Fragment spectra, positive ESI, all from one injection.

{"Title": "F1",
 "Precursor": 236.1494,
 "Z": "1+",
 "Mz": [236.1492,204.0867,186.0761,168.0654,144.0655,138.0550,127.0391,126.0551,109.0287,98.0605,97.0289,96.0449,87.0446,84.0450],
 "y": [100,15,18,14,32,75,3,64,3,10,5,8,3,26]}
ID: Not annotated. RT 0.6 min.

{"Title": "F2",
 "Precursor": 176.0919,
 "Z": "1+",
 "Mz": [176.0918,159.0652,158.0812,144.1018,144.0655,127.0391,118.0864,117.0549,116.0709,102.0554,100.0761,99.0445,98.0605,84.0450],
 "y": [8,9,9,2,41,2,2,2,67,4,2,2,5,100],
 "assignment": ["C7H14NO4+ (precursor)","C7H11O4+ loss of NH3","C7H12NO3+ loss of H2O","","C6H10NO3+ loss of CH4O","","","","C5H10NO2+ loss of C2H4O2","C4H8NO2+ loss of C3H6O2","","","C5H8NO+ loss of C2H6O3","C4H6NO+ loss of C3H8O3"]}
ID: Tentatively dimethyl 2-aminopentanedioate, COC(=O)CCC(N)C(=O)OC (C7H13NO4, [M+H]+). Likely class: Carboxylic acids and derivatives. Confidence 0.70. RT 0.7 min.
Structure candidates for C7H13NO4 [M+H]+, most likely first: dimethyl 2-aminopentanedioate, COC(=O)CCC(N)C(=O)OC (0.70); other (0.30)

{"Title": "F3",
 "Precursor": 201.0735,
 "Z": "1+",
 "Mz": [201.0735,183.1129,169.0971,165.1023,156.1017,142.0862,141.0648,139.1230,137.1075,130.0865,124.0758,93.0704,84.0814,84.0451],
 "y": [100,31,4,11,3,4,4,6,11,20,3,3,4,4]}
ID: By mass alone: 124.0758 C7H10NO+, 84.0451 C4H6NO+. RT 0.7 min.

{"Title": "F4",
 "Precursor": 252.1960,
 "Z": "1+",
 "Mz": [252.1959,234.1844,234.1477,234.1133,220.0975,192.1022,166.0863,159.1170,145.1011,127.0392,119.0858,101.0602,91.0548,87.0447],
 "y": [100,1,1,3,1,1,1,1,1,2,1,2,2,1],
 "assignment": ["C15H26NO2+ (precursor)","","","","","","C9H12NO2+ loss of C6H14","C12H15+ loss of C3H11NO2","","","C9H11+ loss of C6H15NO2","C5H9O2+ loss of C10H17N","C7H7+ loss of C8H19NO2","C4H7O2+ loss of C11H19N"]}
ID: Ion formula C15H26NO2+; adduct and structure open. Confidence 0.93. RT 0.7 min.

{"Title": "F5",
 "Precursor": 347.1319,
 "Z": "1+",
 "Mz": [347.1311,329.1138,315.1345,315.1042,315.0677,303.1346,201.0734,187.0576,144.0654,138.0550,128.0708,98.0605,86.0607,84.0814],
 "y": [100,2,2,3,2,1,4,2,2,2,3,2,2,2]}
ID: By mass alone: 138.0550 C7H8NO2+, 128.0708 C6H10NO2+, 98.0605 C5H8NO+, 86.0607 C4H8NO+, 84.0814 C5H10N+. RT 0.7 min.

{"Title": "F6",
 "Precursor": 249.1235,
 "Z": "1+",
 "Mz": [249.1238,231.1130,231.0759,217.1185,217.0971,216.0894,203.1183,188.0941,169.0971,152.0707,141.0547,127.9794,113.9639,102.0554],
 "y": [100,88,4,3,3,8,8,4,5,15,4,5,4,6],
 "assignment": ["C13H17N2O3+ (precursor)","C13H15N2O2+ loss of H2O","","","","","C12H15N2O+ loss of CH2O2","","C8H13N2O2+ loss of C5H4O","C8H10NO2+ loss of C5H7NO","C7H9O3+ loss of C6H8N2","","","C4H8NO2+ loss of C9H9NO"]}
ID: Ion C13H17N2O3+, likely [M+H]+ of C13H16N2O3; structure open. Confidence 0.78. RT 0.7 min.

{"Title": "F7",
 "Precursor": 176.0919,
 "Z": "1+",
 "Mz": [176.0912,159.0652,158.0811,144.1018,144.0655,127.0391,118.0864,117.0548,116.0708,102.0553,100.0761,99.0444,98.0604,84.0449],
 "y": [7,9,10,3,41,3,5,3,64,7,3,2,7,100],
 "assignment": ["C7H14NO4+ (precursor)","C7H11O4+ loss of NH3","C7H12NO3+ loss of H2O","","C6H10NO3+ loss of CH4O","","C5H12NO2+ loss of C2H2O2","","C5H10NO2+ loss of C2H4O2","C4H8NO2+ loss of C3H6O2","","","C5H8NO+ loss of C2H6O3","C4H6NO+ loss of C3H8O3"]}
ID: Tentatively dimethyl 2-aminopentanedioate, COC(=O)CCC(N)C(=O)OC (C7H13NO4, [M+H]+). Likely class: Carboxylic acids and derivatives. Confidence 0.70. RT 0.8 min.
Structure candidates for C7H13NO4 [M+H]+, most likely first: dimethyl 2-aminopentanedioate, COC(=O)CCC(N)C(=O)OC (0.70); other (0.30)

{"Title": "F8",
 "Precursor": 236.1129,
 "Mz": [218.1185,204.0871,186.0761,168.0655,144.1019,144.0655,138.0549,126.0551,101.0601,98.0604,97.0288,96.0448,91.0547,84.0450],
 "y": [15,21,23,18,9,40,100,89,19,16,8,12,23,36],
 "assignment": ["","C8H14NO5+ loss of CH4O","C8H12NO4+ loss of CH6O2","C8H10NO3+ loss of CH8O3","C7H14NO2+ loss of C2H4O4","C6H10NO3+ loss of C3H8O3","C7H8NO2+ loss of C2H10O4","C6H8NO2+ loss of C3H10O4","C5H9O2+ loss of C4H9NO4","C5H8NO+ loss of C4H10O5","C5H5O2+ loss of C4H13NO4","C5H6NO+ loss of C4H12O5","C7H7+ loss of C2H11NO6","C4H6NO+ loss of C5H12O5"]}
ID: Likely Methyl 2-acetamido-2-deoxy-glucopyranoside, COC1OC(CO)C(O)C(O)C1NC(C)=O or a close isomer (C9H17NO6, [M+H]+). Likely class: Organooxygen compounds. Confidence 0.75. RT 0.8 min.

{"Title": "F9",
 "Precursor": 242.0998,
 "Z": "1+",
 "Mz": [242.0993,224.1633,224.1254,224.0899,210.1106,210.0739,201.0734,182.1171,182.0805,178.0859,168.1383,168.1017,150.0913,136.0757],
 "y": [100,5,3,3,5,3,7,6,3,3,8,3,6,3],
 "assignment": ["C9H17NNaO5+ (precursor)","","","C9H15NNaO4+ loss of H2O","","C8H13NNaO4+ loss of CH4O","C7H14NaO5+ loss of C2H3N","","","","","C9H14NO2+ loss of H3NaO3","C9H12NO+ loss of H5NaO4","C8H10NO+ loss of CH7NaO4"]}
ID: Ion C9H17NNaO5+, likely [M+Na]+ of C9H17NO5; structure open. This scan alone may not settle the call. Confidence 0.73. RT 0.8 min.

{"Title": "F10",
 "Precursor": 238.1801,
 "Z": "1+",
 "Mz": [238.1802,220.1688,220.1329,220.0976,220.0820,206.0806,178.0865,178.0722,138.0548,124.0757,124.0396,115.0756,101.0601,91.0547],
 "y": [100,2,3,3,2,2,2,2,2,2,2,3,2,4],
 "assignment": ["C14H24NO2+ (precursor)","","","","","","","","C7H8NO2+ loss of C7H16","C7H10NO+ loss of C7H14O","C6H6NO2+ loss of C8H18","C6H11O2+ loss of C8H13N","C5H9O2+ loss of C9H15N","C7H7+ loss of C7H17NO2"]}
ID: Ion formula probably C14H24NO2+. Confidence 0.58. RT 0.8 min.

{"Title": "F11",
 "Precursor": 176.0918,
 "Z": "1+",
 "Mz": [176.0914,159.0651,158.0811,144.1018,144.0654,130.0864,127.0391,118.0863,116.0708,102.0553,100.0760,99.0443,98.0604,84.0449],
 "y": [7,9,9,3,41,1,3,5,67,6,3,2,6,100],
 "assignment": ["C7H14NO4+ (precursor)","C7H11O4+ loss of NH3","C7H12NO3+ loss of H2O","","C6H10NO3+ loss of CH4O","","","C5H12NO2+ loss of C2H2O2","C5H10NO2+ loss of C2H4O2","C4H8NO2+ loss of C3H6O2","","","C5H8NO+ loss of C2H6O3","C4H6NO+ loss of C3H8O3"]}
ID: Tentatively dimethyl 2-aminopentanedioate, COC(=O)CCC(N)C(=O)OC (C7H13NO4, [M+H]+). Likely class: Carboxylic acids and derivatives. Confidence 0.70. RT 0.9 min.
Structure candidates for C7H13NO4 [M+H]+, most likely first: dimethyl 2-aminopentanedioate, COC(=O)CCC(N)C(=O)OC (0.70); other (0.30)

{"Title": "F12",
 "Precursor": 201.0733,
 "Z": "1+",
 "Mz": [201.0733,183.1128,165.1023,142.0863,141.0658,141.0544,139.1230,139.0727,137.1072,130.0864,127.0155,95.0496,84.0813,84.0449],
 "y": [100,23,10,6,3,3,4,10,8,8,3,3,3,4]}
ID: By mass alone: 84.0449 C4H6NO+. RT 0.9 min.

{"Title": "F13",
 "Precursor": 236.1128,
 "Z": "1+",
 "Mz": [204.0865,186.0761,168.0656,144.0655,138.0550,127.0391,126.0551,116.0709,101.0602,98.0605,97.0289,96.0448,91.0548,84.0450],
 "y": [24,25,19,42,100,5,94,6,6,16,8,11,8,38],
 "assignment": ["C8H14NO5+ loss of CH4O","C8H12NO4+ loss of CH6O2","C8H10NO3+ loss of CH8O3","C6H10NO3+ loss of C3H8O3","C7H8NO2+ loss of C2H10O4","C6H7O3+ loss of C3H11NO3","C6H8NO2+ loss of C3H10O4","C5H10NO2+ loss of C4H8O4","C5H9O2+ loss of C4H9NO4","C5H8NO+ loss of C4H10O5","C5H5O2+ loss of C4H13NO4","C5H6NO+ loss of C4H12O5","C7H7+ loss of C2H11NO6","C4H6NO+ loss of C5H12O5"]}
ID: Likely Methyl 2-acetamido-2-deoxy-glucopyranoside, COC1OC(CO)C(O)C(O)C1NC(C)=O or a close isomer (C9H17NO6, [M+H]+). Likely class: Organooxygen compounds. Confidence 0.77. RT 0.9 min.

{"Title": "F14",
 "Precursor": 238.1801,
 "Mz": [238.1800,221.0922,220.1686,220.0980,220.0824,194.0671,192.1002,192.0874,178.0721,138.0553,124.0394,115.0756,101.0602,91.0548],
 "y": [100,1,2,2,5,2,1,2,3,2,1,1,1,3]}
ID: By mass alone: 138.0553 C7H8NO2+, 124.0394 C6H6NO2+, 115.0756 C6H11O2+, 101.0602 C5H9O2+, 91.0548 C7H7+. RT 0.9 min.

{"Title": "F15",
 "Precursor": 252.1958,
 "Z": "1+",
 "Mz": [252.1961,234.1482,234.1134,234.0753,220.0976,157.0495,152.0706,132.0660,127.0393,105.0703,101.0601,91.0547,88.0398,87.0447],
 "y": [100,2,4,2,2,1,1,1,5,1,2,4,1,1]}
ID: Ion formula probably C15H26NO2+. RT 0.9 min.

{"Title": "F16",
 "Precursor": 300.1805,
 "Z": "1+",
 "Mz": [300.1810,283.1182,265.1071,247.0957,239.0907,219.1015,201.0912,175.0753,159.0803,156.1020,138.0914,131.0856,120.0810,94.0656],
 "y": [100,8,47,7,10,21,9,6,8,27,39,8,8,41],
 "assignment": ["C15H26NO5+ (precursor)","","","","","C13H15O3+ loss of C2H11NO2","C13H13O2+ loss of C2H13NO3","","C11H11O+ loss of C4H15NO4","C8H14NO2+ loss of C7H12O3","C8H12NO+ loss of C7H14O4","C10H11+ loss of C5H15NO5","C8H10N+ loss of C7H16O5","C6H8N+"]}
ID: Ion formula C15H26NO5+; adduct and structure open. Confidence 1.00. RT 1.0 min.

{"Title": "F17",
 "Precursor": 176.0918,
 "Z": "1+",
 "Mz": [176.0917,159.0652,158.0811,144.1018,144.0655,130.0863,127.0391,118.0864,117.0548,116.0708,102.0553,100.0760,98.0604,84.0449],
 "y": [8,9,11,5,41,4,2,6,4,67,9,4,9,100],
 "assignment": ["C7H14NO4+ (precursor)","C7H11O4+ loss of NH3","C7H12NO3+ loss of H2O","","C6H10NO3+ loss of CH4O","","","C5H12NO2+ loss of C2H2O2","C5H9O3+ loss of C2H5NO","C5H10NO2+ loss of C2H4O2","C4H8NO2+ loss of C3H6O2","","C5H8NO+ loss of C2H6O3","C4H6NO+ loss of C3H8O3"]}
ID: Tentatively dimethyl 2-aminopentanedioate, COC(=O)CCC(N)C(=O)OC (C7H13NO4, [M+H]+). Likely class: Carboxylic acids and derivatives. Confidence 0.70. RT 1.0 min.
Structure candidates for C7H13NO4 [M+H]+, most likely first: dimethyl 2-aminopentanedioate, COC(=O)CCC(N)C(=O)OC (0.70); other (0.30)

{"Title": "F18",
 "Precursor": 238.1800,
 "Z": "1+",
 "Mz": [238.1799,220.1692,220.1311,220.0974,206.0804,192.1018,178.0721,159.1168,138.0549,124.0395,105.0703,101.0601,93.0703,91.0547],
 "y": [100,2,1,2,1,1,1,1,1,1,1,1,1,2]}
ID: Mass differences fit H2O to 220.1692. By mass alone: 124.0395 C6H6NO2+, 105.0703 C8H9+, 101.0601 C5H9O2+, 93.0703 C7H9+, 91.0547 C7H7+. RT 1.0 min.

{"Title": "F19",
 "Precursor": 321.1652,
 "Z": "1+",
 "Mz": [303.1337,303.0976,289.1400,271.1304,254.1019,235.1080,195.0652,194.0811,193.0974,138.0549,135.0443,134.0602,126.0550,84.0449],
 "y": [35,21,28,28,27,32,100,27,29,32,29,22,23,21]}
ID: Mass differences fit CH4O to 289.1400. By mass alone: 134.0602 C8H8NO+, 126.0550 C6H8NO2+, 84.0449 C4H6NO+. RT 1.1 min.

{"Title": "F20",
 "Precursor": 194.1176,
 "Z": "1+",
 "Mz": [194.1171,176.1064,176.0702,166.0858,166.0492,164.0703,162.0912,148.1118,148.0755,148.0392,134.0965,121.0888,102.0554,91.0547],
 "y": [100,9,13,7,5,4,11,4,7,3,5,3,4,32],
 "assignment": ["C11H16NO2+ (precursor)","","","C9H12NO2+ loss of C2H4","","C9H10NO2+ loss of C2H6","C10H12NO+ loss of CH4O","C10H14N+ loss of CH2O2","C9H10NO+ loss of C2H6O","","C9H12N+ loss of C2H4O2","C8H11N+•","C4H8NO2+ loss of C7H8","C7H7+ loss of C4H9NO2"]}
ID: Ion C11H16NO2+, likely [M+H]+ of C11H15NO2; structure open. Confidence 0.89. RT 1.1 min.

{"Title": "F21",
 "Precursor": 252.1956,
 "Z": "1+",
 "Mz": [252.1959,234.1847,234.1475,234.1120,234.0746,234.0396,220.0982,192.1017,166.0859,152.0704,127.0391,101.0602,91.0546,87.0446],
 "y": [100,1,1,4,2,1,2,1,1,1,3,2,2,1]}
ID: Ion formula C15H26NO2+; adduct and structure open. RT 1.1 min.

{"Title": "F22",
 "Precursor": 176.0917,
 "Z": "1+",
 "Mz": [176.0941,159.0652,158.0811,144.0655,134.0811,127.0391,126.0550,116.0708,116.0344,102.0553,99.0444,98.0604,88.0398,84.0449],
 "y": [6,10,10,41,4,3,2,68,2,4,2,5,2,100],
 "assignment": ["C7H14NO4+ (precursor)","C7H11O4+ loss of NH3","C7H12NO3+ loss of H2O","C6H10NO3+ loss of CH4O","","","","C5H10NO2+ loss of C2H4O2","","","","C5H8NO+ loss of C2H6O3","","C4H6NO+ loss of C3H8O3"]}
ID: Tentatively dimethyl 2-aminopentanedioate, COC(=O)CCC(N)C(=O)OC (C7H13NO4, [M+H]+). Likely class: Carboxylic acids and derivatives. Confidence 0.70. RT 1.2 min.
Structure candidates for C7H13NO4 [M+H]+, most likely first: dimethyl 2-aminopentanedioate, COC(=O)CCC(N)C(=O)OC (0.70); other (0.30)

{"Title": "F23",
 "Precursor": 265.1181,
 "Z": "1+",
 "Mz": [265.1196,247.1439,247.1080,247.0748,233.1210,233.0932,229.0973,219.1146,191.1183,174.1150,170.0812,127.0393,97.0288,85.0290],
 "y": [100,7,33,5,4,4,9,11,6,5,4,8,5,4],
 "assignment": ["C13H17N2O4+ (precursor)","","C13H15N2O3+ loss of H2O","","","C12H13N2O3+ loss of CH4O","C13H13N2O2+ loss of 2 H2O","","C11H15N2O+ loss of C2H2O3","C11H14N2+•","C8H12NO3+ loss of C5H5NO","C6H7O3+ loss of C7H10N2O","C5H5O2+ loss of C8H12N2O2","C4H5O2+ loss of C9H12N2O2"]}
ID: Ion C13H17N2O4+, likely [M+H]+ of C13H16N2O4; structure open. Confidence 0.71. RT 1.2 min.
Structure candidates for C13H16N2O4 [M+H]+, most likely first: Phenylacetylglutamine, NC(=O)CCC(NC(=O)Cc1ccccc1)C(=O)O (0.29); O=C(NC(C(=O)O)c1ccccc1)C1CC(O)CN1 (0.03); other (0.68)

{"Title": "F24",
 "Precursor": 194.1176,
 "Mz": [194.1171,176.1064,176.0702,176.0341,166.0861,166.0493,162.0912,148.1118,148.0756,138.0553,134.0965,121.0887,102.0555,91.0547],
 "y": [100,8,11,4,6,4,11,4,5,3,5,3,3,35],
 "assignment": ["C11H16NO2+ (precursor)","","","","C9H12NO2+ loss of C2H4","","C10H12NO+ loss of CH4O","C10H14N+ loss of CH2O2","C9H10NO+ loss of C2H6O","C7H8NO2+ loss of C4H8","C9H12N+ loss of C2H4O2","","C4H8NO2+ loss of C7H8","C7H7+ loss of C4H9NO2"]}
ID: Ion C11H16NO2+, likely [M+H]+ of C11H15NO2; structure open. Confidence 0.90. RT 1.2 min.

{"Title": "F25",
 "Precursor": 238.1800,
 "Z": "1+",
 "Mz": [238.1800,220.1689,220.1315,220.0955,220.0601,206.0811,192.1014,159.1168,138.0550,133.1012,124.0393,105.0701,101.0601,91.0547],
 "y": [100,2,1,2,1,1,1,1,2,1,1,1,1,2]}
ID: By mass alone: 138.0550 C7H8NO2+, 133.1012 C10H13+, 124.0393 C6H6NO2+, 105.0701 C8H9+, 101.0601 C5H9O2+, 91.0547 C7H7+. RT 1.2 min.

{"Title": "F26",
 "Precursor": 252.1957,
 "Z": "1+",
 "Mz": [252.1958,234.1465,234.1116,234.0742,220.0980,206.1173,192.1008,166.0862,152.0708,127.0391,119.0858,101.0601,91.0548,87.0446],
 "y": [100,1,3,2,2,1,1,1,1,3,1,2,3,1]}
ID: Ion formula C15H26NO2+; adduct and structure open. RT 1.2 min.

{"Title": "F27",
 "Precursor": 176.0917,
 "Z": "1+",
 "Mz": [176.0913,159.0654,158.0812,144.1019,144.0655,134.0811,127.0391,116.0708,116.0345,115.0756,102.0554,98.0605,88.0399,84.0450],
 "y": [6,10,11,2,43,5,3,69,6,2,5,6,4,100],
 "assignment": ["C7H14NO4+ (precursor)","C7H11O4+ loss of NH3","C7H12NO3+ loss of H2O","","C6H10NO3+ loss of CH4O","C5H12NO3+ loss of C2H2O","","C5H10NO2+ loss of C2H4O2","C4H6NO3+ loss of C3H8O","","C4H8NO2+ loss of C3H6O2","C5H8NO+ loss of C2H6O3","","C4H6NO+ loss of C3H8O3"]}
ID: Tentatively dimethyl 2-aminopentanedioate, COC(=O)CCC(N)C(=O)OC (C7H13NO4, [M+H]+). Likely class: Carboxylic acids and derivatives. Confidence 0.70. RT 1.3 min.
Structure candidates for C7H13NO4 [M+H]+, most likely first: dimethyl 2-aminopentanedioate, COC(=O)CCC(N)C(=O)OC (0.70); other (0.30)

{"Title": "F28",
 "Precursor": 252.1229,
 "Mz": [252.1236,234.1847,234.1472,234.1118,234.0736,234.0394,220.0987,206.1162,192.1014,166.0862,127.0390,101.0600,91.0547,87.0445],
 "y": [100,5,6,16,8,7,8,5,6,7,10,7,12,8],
 "assignment": ["C13H18NO4+ (precursor)","","","","","","","","","C9H12NO2+ loss of C4H6O2","C6H7O3+ loss of C7H11NO","C5H9O2+ loss of C8H9NO2","C7H7+ loss of C6H11NO4","C4H7O2+ loss of C9H11NO2"]}
ID: Ion formula C13H18NO4+; adduct and structure open. Confidence 0.97. RT 1.3 min.

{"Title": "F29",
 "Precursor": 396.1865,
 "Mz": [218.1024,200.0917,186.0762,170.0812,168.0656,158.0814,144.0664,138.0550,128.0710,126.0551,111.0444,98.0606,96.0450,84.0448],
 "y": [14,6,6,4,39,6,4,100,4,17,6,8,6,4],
 "assignment": ["C9H16NO5+ loss of C7H14O5","C9H14NO4+ loss of C7H16O6","C8H12NO4+","C8H12NO3+","C8H10NO3+","C7H12NO3+","C6H10NO3+","C7H8NO2+","C6H10NO2+","C6H8NO2+","C6H7O2+","C5H8NO+","C5H6NO+","C4H6NO+"]}
ID: [M+H]+ of C16H29NO10; a weak lead is COC1OC(C)C(OC2OC(CO)C(O)C(OC)C2NC(C)=O)C(O)C1O or something close to it. Likely class: Organooxygen compounds. Confidence 0.51. RT 1.3 min.

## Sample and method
Source given for the study: environmental samples
Instrument: Q Exactive
Preparation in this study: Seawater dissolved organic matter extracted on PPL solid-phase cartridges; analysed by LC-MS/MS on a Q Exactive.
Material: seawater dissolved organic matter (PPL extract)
Setting: coastal survey (MBHUI)
Extract: PPL solid phase extraction
Dataset: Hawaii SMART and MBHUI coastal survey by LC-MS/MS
Tags: DOM, Hawaii, Non-targeted LC-MS/MS
MassIVE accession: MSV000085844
